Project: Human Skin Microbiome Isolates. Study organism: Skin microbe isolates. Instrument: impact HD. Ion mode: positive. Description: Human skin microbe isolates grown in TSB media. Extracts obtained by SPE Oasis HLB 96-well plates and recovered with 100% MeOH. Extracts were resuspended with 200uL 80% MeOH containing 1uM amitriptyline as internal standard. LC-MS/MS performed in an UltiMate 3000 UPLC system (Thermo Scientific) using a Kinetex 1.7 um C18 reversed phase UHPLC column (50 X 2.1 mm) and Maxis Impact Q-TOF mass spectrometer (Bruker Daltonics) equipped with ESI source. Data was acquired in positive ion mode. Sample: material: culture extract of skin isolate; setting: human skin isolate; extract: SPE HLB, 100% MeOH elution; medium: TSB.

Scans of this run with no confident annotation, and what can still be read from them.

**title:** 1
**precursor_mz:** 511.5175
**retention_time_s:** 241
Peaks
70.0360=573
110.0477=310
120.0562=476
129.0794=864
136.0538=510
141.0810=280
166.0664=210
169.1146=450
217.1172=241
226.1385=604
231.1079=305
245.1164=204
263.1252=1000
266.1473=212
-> No annotation.

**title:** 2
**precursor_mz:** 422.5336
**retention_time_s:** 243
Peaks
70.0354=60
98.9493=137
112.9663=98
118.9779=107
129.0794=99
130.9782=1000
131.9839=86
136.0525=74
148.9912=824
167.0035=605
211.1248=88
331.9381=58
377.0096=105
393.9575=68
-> Likely inorganic or metal-containing ion. Confidence 0.80.

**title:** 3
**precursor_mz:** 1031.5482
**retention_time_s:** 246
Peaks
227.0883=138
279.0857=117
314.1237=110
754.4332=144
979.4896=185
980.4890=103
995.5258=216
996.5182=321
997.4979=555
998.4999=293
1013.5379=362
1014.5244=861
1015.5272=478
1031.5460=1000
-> Precursor loses H2O to 1013.5379, 2 H2O to 995.5258.

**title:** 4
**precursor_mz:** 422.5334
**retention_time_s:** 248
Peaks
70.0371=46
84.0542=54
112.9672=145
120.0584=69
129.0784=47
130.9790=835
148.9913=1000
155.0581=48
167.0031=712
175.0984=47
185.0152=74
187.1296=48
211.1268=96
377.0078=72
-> Likely inorganic or metal-containing ion. Confidence 0.80.

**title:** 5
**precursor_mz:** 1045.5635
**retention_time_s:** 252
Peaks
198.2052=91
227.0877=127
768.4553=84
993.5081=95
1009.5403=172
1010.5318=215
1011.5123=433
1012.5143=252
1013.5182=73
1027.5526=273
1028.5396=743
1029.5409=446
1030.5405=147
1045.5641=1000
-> Precursor loses H2O to 1027.5526, 2 H2O to 1009.5403.

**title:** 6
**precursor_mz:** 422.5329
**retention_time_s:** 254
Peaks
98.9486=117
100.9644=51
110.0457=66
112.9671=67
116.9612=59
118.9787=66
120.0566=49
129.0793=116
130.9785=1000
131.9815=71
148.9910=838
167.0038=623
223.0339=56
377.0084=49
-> Likely inorganic or metal-containing ion. Confidence 0.80.

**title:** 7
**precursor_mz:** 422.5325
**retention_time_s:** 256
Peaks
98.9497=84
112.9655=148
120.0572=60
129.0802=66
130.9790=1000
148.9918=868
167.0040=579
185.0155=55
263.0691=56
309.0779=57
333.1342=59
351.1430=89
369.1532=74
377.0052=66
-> Likely inorganic or metal-containing ion. Confidence 0.80.

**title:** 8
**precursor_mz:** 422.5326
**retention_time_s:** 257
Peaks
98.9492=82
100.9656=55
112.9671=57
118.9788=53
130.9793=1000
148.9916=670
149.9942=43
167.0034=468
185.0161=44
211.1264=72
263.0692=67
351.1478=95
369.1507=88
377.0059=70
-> Likely inorganic or metal-containing ion. Confidence 0.80.

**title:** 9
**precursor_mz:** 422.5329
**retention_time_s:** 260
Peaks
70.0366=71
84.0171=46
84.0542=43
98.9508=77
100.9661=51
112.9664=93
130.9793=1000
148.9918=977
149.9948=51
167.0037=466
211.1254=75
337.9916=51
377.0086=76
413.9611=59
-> Likely inorganic or metal-containing ion. Confidence 0.80.

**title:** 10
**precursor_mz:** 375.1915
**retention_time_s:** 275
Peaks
154.9960=50
179.0344=94 (C9H7O4+)
195.0667=45
211.0627=197 (C13H9NO2+•)
287.0989=33
302.1234=68
319.1272=107
343.1641=656 (C19H23N2O4+ loss of CH4O)
344.1675=164
345.1645=33
358.1881=1000 (C20H26N2O4+•)
359.1909=237
360.1888=59
375.1912=969 (C20H27N2O5+ (precursor))
-> Best ion formula, uncertain: C20H27N2O5+. This ion alone may not settle the call. Confidence 0.56.

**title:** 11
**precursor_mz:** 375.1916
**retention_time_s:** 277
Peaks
126.9981=32
154.9957=52
179.0339=132 (C9H7O4+)
195.0659=48 (C10H11O4+)
211.0629=179 (C13H9NO2+•)
302.1229=71
319.1261=116
343.1634=719
344.1676=199
345.1660=32
358.1879=1000 (C20H26N2O4+•)
359.1912=234
360.1902=58
375.1912=902 (C20H27N2O5+ (precursor))
-> Best ion formula, uncertain: C20H27N2O5+. This ion alone may not settle the call. Confidence 0.61.

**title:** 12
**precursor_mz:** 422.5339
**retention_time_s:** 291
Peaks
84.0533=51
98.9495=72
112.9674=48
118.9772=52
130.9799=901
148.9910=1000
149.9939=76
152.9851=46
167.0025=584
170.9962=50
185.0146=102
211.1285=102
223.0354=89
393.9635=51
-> Likely inorganic or metal-containing ion. Confidence 0.80.

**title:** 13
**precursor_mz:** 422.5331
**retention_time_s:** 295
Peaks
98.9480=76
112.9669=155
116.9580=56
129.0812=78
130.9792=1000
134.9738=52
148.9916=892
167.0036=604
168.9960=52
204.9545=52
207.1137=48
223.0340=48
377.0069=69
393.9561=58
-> Likely inorganic or metal-containing ion. Confidence 0.80.

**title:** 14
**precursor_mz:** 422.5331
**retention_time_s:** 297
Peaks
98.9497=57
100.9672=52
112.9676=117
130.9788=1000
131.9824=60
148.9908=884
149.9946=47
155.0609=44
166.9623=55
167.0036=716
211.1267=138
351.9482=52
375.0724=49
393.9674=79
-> Likely inorganic or metal-containing ion. Confidence 0.80.

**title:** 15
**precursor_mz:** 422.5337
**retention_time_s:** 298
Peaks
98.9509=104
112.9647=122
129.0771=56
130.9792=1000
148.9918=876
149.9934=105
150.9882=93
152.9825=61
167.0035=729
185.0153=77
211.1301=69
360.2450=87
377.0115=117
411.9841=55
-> Likely inorganic or metal-containing ion. Confidence 0.80.
